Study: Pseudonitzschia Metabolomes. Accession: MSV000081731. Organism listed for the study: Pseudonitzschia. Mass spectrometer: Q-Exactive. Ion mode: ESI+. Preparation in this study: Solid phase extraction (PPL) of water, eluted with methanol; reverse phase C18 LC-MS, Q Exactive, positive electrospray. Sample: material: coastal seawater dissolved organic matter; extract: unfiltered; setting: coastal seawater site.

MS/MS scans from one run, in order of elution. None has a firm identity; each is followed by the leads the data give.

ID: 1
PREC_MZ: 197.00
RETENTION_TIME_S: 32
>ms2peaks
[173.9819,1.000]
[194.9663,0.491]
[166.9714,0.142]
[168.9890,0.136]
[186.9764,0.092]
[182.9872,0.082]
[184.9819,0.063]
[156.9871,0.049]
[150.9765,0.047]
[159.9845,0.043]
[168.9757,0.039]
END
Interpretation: Likely inorganic or metal-containing ion.

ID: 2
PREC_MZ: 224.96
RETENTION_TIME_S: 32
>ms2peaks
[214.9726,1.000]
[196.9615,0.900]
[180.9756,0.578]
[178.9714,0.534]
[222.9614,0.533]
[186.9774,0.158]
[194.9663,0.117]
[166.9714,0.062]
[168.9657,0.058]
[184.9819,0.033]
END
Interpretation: Likely inorganic or metal-containing ion.

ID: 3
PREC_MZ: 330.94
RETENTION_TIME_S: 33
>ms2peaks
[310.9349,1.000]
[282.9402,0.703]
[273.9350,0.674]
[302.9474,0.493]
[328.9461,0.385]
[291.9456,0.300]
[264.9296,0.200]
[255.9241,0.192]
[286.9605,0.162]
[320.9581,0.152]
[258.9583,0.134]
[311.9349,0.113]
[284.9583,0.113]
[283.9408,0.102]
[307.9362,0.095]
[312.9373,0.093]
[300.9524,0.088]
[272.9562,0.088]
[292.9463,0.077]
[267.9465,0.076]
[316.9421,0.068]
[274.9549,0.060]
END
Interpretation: Likely inorganic or metal-containing ion.

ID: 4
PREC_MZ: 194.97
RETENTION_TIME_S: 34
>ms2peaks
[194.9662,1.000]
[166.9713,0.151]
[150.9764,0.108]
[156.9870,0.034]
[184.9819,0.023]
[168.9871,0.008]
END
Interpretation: Likely inorganic or metal-containing ion.

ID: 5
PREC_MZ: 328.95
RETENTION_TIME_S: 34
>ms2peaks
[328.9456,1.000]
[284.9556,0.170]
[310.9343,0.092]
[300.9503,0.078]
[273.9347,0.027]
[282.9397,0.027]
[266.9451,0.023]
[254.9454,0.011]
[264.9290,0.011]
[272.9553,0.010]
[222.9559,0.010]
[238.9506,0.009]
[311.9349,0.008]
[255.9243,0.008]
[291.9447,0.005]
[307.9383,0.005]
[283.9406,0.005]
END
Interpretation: Likely inorganic or metal-containing ion.

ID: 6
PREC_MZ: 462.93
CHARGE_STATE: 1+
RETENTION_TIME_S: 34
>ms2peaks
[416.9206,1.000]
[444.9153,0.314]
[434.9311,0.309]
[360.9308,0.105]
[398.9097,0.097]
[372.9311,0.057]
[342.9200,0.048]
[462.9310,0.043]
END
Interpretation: Likely inorganic or metal-containing ion.

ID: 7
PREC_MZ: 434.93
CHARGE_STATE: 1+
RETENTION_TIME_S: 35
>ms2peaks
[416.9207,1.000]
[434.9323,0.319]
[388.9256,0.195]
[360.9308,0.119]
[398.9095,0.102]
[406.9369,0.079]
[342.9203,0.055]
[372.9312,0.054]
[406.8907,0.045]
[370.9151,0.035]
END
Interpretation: Likely inorganic or metal-containing ion.

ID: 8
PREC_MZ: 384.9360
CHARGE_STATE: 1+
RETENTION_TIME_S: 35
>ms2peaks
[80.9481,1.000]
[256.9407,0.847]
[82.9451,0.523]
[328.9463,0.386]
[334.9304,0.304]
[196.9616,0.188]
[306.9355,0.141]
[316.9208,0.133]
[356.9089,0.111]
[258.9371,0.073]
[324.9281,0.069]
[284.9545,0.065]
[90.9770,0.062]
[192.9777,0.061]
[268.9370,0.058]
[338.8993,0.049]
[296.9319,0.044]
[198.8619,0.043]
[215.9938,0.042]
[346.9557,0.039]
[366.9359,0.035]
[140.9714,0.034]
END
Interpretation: Likely inorganic or metal-containing ion.

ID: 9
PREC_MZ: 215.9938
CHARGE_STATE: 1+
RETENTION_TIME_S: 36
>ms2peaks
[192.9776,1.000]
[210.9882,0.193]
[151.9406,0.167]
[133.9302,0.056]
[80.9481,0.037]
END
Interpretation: Likely inorganic or metal-containing ion.

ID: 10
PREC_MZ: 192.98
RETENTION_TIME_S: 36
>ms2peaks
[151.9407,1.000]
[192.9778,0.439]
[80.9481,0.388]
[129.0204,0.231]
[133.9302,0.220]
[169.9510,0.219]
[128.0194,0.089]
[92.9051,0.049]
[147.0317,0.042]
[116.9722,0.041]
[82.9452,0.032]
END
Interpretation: Likely inorganic or metal-containing ion.

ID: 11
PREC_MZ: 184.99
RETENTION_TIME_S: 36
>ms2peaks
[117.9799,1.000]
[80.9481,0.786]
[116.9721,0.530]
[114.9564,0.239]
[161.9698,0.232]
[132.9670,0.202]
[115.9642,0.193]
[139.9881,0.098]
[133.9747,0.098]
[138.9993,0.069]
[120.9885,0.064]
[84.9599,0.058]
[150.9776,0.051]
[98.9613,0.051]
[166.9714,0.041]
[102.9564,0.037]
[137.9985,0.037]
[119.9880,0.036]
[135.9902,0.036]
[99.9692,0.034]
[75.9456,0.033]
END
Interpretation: Likely inorganic or metal-containing ion.

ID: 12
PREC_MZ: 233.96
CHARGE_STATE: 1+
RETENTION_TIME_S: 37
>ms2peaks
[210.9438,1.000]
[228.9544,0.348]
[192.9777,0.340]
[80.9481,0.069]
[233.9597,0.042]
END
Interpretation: Likely inorganic or metal-containing ion.

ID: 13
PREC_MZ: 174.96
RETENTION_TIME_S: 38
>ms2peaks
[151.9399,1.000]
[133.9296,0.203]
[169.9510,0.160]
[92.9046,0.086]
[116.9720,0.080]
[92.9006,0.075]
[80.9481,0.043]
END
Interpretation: Likely inorganic or metal-containing ion.

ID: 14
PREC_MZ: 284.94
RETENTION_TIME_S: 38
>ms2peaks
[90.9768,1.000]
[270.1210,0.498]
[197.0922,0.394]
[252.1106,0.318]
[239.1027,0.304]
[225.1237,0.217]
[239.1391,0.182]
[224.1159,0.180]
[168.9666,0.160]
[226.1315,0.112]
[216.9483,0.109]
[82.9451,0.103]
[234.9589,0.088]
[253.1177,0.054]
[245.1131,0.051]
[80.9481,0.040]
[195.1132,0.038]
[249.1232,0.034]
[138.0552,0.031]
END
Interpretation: Likely inorganic or metal-containing ion. A better scan would help confirm this.

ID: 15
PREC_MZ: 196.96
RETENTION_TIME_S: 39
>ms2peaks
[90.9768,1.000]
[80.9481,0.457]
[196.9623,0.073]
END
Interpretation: Likely inorganic or metal-containing ion.
